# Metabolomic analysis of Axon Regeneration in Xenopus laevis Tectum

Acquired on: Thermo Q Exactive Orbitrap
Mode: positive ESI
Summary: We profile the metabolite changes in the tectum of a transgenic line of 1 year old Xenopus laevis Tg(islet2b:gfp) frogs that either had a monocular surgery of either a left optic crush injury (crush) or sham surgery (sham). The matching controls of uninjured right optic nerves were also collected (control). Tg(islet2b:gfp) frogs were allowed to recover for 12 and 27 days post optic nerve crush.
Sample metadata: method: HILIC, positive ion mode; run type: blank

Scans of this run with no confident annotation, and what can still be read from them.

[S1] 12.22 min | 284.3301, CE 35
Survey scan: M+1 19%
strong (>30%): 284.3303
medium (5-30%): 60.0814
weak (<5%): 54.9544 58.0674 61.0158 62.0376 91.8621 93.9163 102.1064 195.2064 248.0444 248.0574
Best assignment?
Ion formula C19H42N+; adduct and structure open.

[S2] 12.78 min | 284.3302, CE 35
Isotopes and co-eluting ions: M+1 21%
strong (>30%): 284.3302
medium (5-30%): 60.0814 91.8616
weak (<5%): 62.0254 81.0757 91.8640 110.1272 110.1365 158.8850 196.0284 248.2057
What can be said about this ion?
Tentative composition C19H42N+.

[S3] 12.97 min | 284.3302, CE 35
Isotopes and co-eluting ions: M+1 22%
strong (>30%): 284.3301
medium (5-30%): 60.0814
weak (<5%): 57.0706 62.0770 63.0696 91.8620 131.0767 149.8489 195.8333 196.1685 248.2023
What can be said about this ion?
Tentatively cetrimonium, CCCCCCCCCCCCCCCC[N+](C)(C)C or a related isomer (C19H42N, [M]+).

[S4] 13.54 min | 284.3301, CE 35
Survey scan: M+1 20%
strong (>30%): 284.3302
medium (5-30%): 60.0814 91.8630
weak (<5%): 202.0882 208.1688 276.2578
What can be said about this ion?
Ion formula C19H42N+; adduct and structure open.

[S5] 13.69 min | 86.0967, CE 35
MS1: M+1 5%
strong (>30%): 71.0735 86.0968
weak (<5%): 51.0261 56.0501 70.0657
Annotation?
Tentative composition C5H12N+. Estimated probability 0.84.
Assigned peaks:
86.0968 = C5H12N+ (precursor)
56.0501 = C3H6N+ loss of C2H6
Chance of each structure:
n,n,n-trimethylethenaminium, C=C[N+](C)(C)C as [M]+ (17%)
diethyl(methanidylidene)azanium, [CH-]=[N+](CC)CC as [M+H]+ (7%)
N-ethenyl-N-methylethanamine, C=CN(C)CC as [M+H]+ (3%)
not listed (73%)

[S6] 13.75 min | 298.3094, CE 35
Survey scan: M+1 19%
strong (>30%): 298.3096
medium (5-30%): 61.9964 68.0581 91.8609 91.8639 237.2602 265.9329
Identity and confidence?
Tentative composition C19H40NO+.

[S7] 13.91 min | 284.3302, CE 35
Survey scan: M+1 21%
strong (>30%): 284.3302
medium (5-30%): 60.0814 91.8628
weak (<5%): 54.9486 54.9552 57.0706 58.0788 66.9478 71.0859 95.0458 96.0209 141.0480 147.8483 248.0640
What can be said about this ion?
Ion formula C19H42N+; adduct and structure open.

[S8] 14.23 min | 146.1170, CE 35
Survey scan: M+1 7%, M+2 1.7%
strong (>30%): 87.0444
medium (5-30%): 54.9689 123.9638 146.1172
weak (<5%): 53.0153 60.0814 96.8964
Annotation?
Tentatively Acetylcholine, CC(=O)OCC[N+](C)(C)C or a related isomer (C7H16NO2, [M]+). Estimated probability 0.52.
Assigned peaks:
146.1172 = C7H16NO2+ (precursor)
87.0444 = C4H7O2+ loss of C3H9N
60.0814 = C3H10N+ loss of C4H6O2
Chance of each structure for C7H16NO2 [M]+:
Acetylcholine, CC(=O)OCC[N+](C)(C)C (35%)
Deoxycarnitine, C[N+](C)(C)CCCC(=O)O (5%)
not listed (60%)

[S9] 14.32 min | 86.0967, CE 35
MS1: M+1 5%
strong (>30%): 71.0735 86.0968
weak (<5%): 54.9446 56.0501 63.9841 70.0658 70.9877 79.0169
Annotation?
Tentative composition C5H12N+. Estimated probability 0.84.
Assigned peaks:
86.0968 = C5H12N+ (precursor)
56.0501 = C3H6N+ loss of C2H6
Chance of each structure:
n,n,n-trimethylethenaminium, C=C[N+](C)(C)C as [M]+ (17%)
diethyl(methanidylidene)azanium, [CH-]=[N+](CC)CC as [M+H]+ (7%)
N-ethenyl-N-methylethanamine, C=CN(C)CC as [M+H]+ (3%)
not listed (73%)

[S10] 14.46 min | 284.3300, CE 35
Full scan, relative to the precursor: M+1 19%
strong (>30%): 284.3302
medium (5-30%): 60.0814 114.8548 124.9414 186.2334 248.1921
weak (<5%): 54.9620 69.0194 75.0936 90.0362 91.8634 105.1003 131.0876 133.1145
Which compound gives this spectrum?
Ion formula C19H42N+; adduct and structure open.

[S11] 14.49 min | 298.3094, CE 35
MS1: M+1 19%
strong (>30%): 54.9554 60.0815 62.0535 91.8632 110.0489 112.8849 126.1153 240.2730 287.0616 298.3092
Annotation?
Ion formula C19H40NO+; adduct and structure open. Much of the strong signal is not assigned to this ion.

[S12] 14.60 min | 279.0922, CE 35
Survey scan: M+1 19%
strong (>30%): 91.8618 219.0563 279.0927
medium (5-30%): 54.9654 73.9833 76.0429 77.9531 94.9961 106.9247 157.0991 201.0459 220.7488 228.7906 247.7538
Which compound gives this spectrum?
Tentative composition C18H16OP+. Much of the strong signal is not assigned to this ion.

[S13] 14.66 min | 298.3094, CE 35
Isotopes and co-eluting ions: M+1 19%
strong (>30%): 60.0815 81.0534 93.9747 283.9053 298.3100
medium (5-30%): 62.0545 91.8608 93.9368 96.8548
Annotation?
Tentative composition C19H40NO+. Much of the strong signal is not assigned to this ion.

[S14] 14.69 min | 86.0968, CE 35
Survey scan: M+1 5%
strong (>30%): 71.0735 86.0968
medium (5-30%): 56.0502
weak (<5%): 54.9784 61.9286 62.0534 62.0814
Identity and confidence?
Tentative composition C5H12N+. Estimated probability 0.84.
Assigned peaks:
86.0968 = C5H12N+ (precursor)
56.0502 = C3H6N+ loss of C2H6
Chance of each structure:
n,n,n-trimethylethenaminium, C=C[N+](C)(C)C as [M]+ (17%)
diethyl(methanidylidene)azanium, [CH-]=[N+](CC)CC as [M+H]+ (7%)
N-ethenyl-N-methylethanamine, C=CN(C)CC as [M+H]+ (3%)
not listed (73%)
